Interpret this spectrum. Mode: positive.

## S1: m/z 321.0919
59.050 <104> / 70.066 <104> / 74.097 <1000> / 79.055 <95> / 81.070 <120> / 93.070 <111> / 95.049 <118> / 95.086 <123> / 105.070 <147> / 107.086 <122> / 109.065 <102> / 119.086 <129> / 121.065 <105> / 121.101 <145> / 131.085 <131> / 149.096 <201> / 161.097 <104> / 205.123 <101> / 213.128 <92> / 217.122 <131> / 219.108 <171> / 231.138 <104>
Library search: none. No confident formula. Small ions: 149.096 C10H13O+, 121.101 C9H13+, 121.065 C8H9O+, 119.086 C9H11+, 109.065 C7H9O+, 107.086 C8H11+, 105.070 C8H9+, 95.086 C7H11+, 95.049 C6H7O+, 93.070 C7H9+, 81.070 C6H9+, 79.055 C6H7+, 74.097 C4H12N+, 70.066 C4H8N+. Observed at 4.4 min.

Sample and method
Source given for the study: environmental samples
Instrument: Q Exactive HF
Study design: Non-targeted LC-MS/MS profiling of the soil metabolome from a forest, sampled. The runs are soil samples with blanks and pooled QC; no treatment groups are defined.
Preparation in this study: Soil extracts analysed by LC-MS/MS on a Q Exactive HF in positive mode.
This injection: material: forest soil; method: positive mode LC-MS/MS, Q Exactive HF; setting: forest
Dataset: Tuebingen Forest Soil Meta-Metabolome
MassIVE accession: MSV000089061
